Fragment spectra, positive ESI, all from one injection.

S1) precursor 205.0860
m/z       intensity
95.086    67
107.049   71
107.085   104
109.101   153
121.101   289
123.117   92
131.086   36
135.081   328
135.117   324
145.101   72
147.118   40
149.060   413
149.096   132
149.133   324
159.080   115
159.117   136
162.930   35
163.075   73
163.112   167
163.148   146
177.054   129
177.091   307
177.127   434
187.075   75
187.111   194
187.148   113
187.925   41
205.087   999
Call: Ion formula probably C12H13O3+. Elutes at 777 s.

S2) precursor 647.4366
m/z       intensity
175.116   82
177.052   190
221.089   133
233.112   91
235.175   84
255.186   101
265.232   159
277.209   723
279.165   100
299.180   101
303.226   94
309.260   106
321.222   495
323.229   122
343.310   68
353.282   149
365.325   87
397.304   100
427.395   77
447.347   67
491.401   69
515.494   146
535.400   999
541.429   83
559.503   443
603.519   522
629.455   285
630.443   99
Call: Composition C34H63O11+; not identified further. A better scan would help confirm this. Much of the strong signal is not assigned to this ion. Elutes at 800 s.

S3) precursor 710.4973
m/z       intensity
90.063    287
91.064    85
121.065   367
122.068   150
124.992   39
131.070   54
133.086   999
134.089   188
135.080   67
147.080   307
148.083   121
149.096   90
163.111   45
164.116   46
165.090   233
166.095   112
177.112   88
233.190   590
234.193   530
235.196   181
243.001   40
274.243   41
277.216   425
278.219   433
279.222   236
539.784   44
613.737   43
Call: Ion formula probably C36H70NO12+. What was isolated is the M+2 isotope of that ion. Elutes at 784 s.

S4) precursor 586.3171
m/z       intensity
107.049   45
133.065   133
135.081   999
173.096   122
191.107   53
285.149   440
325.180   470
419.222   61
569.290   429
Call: Tentatively CC(C)(c1ccc(O)cc1)c1ccc(OCC(O)COc2ccc(C(C)(C)c3ccc(OCC4CO4)cc3)cc2)cc1 or a related isomer (C36H40O6, [M+NH4]+). Likely class: Benzene and substituted derivatives. Elutes at 755 s.
Candidates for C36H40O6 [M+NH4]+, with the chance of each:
  CC(C)(c1ccc(O)cc1)c1ccc(OCC(O)COc2ccc(C(C)(C)c3ccc(OCC4CO4)cc3)cc2)cc1: 0.22
  CC1(C)c2ccc(cc2)OCC(O)COc2ccc(cc2)C(C)(C)c2ccc(cc2)OCC(O)COc2ccc1cc2: 0.22
  none of these: 0.56
Annotated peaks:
  m/z 107.049 C7H7O+
  m/z 133.065 C9H9O+
  m/z 135.081 C9H11O+
  m/z 173.096 C12H13O+
  m/z 191.107 C12H15O2+
  m/z 285.149 C18H21O3+
  m/z 325.180 C21H25O3+
  m/z 419.222 C27H31O4+
  m/z 569.290 C36H41O6+ (NH3 lost)

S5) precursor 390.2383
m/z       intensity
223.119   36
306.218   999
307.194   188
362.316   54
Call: Candidate ion formulas, none certain: C21H32N3O4+ (score 0.10, explains 82%). Elutes at 795 s.

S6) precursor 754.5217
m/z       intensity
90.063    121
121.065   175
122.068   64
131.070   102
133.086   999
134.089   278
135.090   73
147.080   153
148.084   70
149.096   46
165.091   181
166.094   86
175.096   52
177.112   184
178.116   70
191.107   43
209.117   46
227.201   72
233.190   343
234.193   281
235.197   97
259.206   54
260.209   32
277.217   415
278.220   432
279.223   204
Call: Ion formula probably C38H74NO13+. What was isolated is the M+2 isotope of that ion. Elutes at 774 s.

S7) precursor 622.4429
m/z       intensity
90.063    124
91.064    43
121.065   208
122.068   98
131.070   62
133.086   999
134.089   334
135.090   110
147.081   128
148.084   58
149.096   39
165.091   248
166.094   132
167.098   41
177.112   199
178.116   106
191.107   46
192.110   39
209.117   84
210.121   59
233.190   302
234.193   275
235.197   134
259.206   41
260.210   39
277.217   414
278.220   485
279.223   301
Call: Likely formula C32H58O10 ([M+NH4]+, ion C32H62NO10+). What was isolated is the M+2 isotope of that ion. Elutes at 805 s.

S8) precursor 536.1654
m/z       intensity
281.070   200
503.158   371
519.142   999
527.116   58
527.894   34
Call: Likely siloxane background ion. A better scan would help confirm this. Elutes at 807 s.

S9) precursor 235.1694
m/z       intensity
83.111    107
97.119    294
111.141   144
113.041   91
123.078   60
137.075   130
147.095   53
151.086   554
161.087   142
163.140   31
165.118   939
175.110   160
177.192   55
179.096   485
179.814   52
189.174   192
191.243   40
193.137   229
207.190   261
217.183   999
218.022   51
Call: Ion formula probably C15H23O2+. A better scan would help confirm this. Much of the strong signal is not assigned to this ion. Elutes at 765 s.

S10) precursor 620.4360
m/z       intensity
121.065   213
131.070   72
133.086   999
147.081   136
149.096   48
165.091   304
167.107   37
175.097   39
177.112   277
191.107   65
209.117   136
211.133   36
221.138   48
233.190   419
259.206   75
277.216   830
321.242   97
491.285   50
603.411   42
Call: Tentatively CCCCCCCCc1ccc(OCCOCCOCCOCCOCCOCCOCCOCCOCCO)cc1 or a related isomer (C32H58O10, [M+NH4]+). Likely class: Benzene and substituted derivatives. Elutes at 796 s.
Candidates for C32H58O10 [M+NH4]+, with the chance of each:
  Igepal CA, CC(C)(C)CC(C)(C)c1ccc(OCCOCCOCCOCCOCCOCCOCCOCCOCCO)cc1: 0.30
  CCCCCCCCc1ccc(OCCOCCOCCOCCOCCOCCOCCOCCOCCO)cc1: 0.14
  none of these: 0.56
Annotated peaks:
  m/z 121.065 C8H9O+
  m/z 131.070 C6H11O3+
  m/z 133.086 C6H13O3+
  m/z 147.081 C10H11O+
  m/z 149.096 C10H13O+
  m/z 165.091 C10H13O2+
  m/z 177.112 C8H17O4+
  m/z 191.107 C12H15O2+
  m/z 209.117 C12H17O3+
  m/z 221.138 C10H21O5+
  m/z 233.190 C16H25O+
  m/z 259.206 C18H27O+
  m/z 277.216 C18H29O2+
  m/z 321.242 C20H33O3+
  m/z 491.285 C24H43O10+
  m/z 603.411 C32H59O10+ (NH3 lost)

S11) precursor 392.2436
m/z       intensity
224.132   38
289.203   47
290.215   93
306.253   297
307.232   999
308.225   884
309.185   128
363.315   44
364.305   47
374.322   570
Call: Ion formula probably C22H34NO5+. A better scan would help confirm this. Elutes at 786 s.

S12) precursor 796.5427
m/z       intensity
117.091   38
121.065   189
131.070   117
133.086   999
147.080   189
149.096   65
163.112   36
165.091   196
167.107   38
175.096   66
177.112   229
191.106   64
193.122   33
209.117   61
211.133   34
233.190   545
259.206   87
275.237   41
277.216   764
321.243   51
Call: Tentatively Triton X-100.13, CC(C)(C)CC(C)(C)c1ccc(OCCOCCOCCOCCOCCOCCOCCOCCOCCOCCOCCOCCOCCO)cc1 or a related isomer (C40H74O14, [M+NH4]+). Elutes at 754 s.
Candidates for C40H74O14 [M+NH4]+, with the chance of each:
  Triton X-100.13, CC(C)(C)CC(C)(C)c1ccc(OCCOCCOCCOCCOCCOCCOCCOCCOCCOCCOCCOCCOCCO)cc1: 0.36
  CCCCCCCCc1ccc(OCCOCCOCCOCCOCCOCCOCCOCCOCCOCCOCCOCCOCCO)cc1: 0.13
  none of these: 0.51
Annotated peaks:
  m/z 121.065 C8H9O+
  m/z 131.070 C6H11O3+
  m/z 133.086 C6H13O3+
  m/z 147.080 C10H11O+
  m/z 149.096 C10H13O+
  m/z 165.091 C10H13O2+
  m/z 175.096 C8H15O4+
  m/z 177.112 C8H17O4+
  m/z 191.106 C12H15O2+
  m/z 209.117 C12H17O3+
  m/z 233.190 C16H25O+
  m/z 259.206 C18H27O+
  m/z 275.237 C19H31O+
  m/z 277.216 C18H29O2+
  m/z 321.243 C20H33O3+

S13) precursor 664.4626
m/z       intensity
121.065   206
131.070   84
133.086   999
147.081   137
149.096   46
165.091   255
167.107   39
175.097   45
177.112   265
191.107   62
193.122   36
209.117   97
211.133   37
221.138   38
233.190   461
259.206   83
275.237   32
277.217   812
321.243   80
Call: Tentatively Oxtoxynol-10, CC(C)(C)CC(C)(C)c1ccc(OCCOCCOCCOCCOCCOCCOCCOCCOCCOCCO)cc1 or a related isomer (C34H62O11, [M+NH4]+). Likely class: Benzene and substituted derivatives. Elutes at 787 s.
Candidates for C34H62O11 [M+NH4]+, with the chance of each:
  Oxtoxynol-10, CC(C)(C)CC(C)(C)c1ccc(OCCOCCOCCOCCOCCOCCOCCOCCOCCOCCO)cc1: 0.32
  CCCCCCCCc1ccc(OCCOCCOCCOCCOCCOCCOCCOCCOCCOCCO)cc1: 0.09
  CCCCCC(C)(C)c1ccc(OCCOCCOCCOCCOCCOCCOCCOCCOCCOCCO)cc1: 0.03
  none of these: 0.56
Annotated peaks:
  m/z 121.065 C8H9O+
  m/z 131.070 C6H11O3+
  m/z 133.086 C6H13O3+
  m/z 147.081 C10H11O+
  m/z 149.096 C10H13O+
  m/z 165.091 C10H13O2+
  m/z 175.097 C8H15O4+
  m/z 177.112 C8H17O4+
  m/z 191.107 C12H15O2+
  m/z 209.117 C12H17O3+
  m/z 233.190 C16H25O+
  m/z 259.206 C18H27O+
  m/z 277.217 C18H29O2+
  m/z 321.243 C20H33O3+

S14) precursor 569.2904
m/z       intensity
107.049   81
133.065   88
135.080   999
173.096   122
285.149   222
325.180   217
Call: Tentatively CC(C)(c1ccc(O)cc1)c1ccc(OCC(O)COc2ccc(C(C)(C)c3ccc(OCC4CO4)cc3)cc2)cc1 or a related isomer (C36H40O6, [M+H]+). Likely class: Benzene and substituted derivatives. Elutes at 761 s.
Candidates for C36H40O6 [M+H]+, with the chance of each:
  CC1(C)c2ccc(cc2)OCC(O)COc2ccc(cc2)C(C)(C)c2ccc(cc2)OCC(O)COc2ccc1cc2: 0.30
  CC(C)(c1ccc(O)cc1)c1ccc(OCC(O)COc2ccc(C(C)(C)c3ccc(OCC4CO4)cc3)cc2)cc1: 0.25
  none of these: 0.45
Annotated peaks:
  m/z 107.049 C7H7O+
  m/z 133.065 C9H9O+
  m/z 135.080 C9H11O+
  m/z 173.096 C12H13O+
  m/z 285.149 C18H21O3+
  m/z 325.180 C21H25O3+

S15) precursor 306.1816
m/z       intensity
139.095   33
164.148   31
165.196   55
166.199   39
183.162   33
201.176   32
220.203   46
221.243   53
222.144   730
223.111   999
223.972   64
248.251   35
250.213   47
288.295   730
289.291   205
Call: Ion formula probably C16H24N3O3+. A better scan would help confirm this. Elutes at 782 s.

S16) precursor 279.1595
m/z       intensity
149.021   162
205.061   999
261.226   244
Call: Composition C16H23O4+; not identified further. A better scan would help confirm this. Much of the strong signal is not assigned to this ion. Elutes at 781 s.

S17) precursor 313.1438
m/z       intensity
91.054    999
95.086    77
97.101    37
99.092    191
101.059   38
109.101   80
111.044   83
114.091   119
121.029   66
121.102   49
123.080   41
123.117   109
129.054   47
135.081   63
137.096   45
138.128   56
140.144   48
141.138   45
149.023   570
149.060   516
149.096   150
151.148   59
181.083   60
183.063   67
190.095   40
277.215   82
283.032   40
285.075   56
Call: Tentatively Benzyl butyl phthalate, CCCCOC(=O)c1ccccc1C(=O)OCc1ccccc1 or a related isomer (C19H20O4, [M+H]+). Likely class: Benzene and substituted derivatives. Elutes at 767 s.
Candidates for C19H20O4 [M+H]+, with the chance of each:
  Benzyl butyl phthalate, CCCCOC(=O)c1ccccc1C(=O)OCc1ccccc1: 0.43
  none of these: 0.57
Annotated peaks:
  m/z 91.054 C7H7+
  m/z 95.086 C7H11+
  m/z 109.101 C8H13+
  m/z 111.044 C6H7O2+
  m/z 121.029 C7H5O2+
  m/z 121.102 C9H13+
  m/z 123.080 C8H11O+
  m/z 123.117 C9H15+
  m/z 129.054 C6H9O3+
  m/z 135.081 C9H11O+
  m/z 137.096 C9H13O+
  m/z 149.023 C8H5O3+
  m/z 149.060 C9H9O2+
  m/z 149.096 C10H13O+

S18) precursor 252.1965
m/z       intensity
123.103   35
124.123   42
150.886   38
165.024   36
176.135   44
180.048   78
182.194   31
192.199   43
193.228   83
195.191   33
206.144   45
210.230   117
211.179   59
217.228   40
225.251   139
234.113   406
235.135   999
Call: Ion formula probably C15H26NO2+. Much of the strong signal is not assigned to this ion. Elutes at 751 s.

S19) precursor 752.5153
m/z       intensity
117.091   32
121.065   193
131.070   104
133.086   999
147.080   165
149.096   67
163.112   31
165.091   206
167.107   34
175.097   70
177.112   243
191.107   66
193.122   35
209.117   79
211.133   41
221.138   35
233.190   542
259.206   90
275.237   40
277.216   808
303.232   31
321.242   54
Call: Tentatively CC(C)(C)CC(C)(C)c1ccc(OCCOCCOCCOCCOCCOCCOCCOCCOCCOCCOCCOCCO)cc1 or a related isomer (C38H70O13, [M+NH4]+). Elutes at 765 s.
Candidates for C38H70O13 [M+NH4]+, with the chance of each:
  CC(C)(C)CC(C)(C)c1ccc(OCCOCCOCCOCCOCCOCCOCCOCCOCCOCCOCCOCCO)cc1: 0.32
  CCCCCCCCc1ccc(OCCOCCOCCOCCOCCOCCOCCOCCOCCOCCOCCOCCO)cc1: 0.17
  none of these: 0.51
Annotated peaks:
  m/z 121.065 C8H9O+
  m/z 131.070 C6H11O3+
  m/z 133.086 C6H13O3+
  m/z 147.080 C10H11O+
  m/z 149.096 C10H13O+
  m/z 165.091 C10H13O2+
  m/z 175.097 C8H15O4+
  m/z 177.112 C8H17O4+
  m/z 191.107 C12H15O2+
  m/z 209.117 C12H17O3+
  m/z 211.133 C12H19O3+
  m/z 233.190 C16H25O+
  m/z 259.206 C18H27O+
  m/z 277.216 C18H29O2+
  m/z 321.242 C20H33O3+

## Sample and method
Organism or sample type: Homo sapiens
MS platform: LTQ Orbitrap Velos
Method: lipidomics LC-MS/MS, HSST3 column, positive mode
Time: 12 h
Material: primary lung fibroblasts
Treatment: mock infection (control)
Dataset: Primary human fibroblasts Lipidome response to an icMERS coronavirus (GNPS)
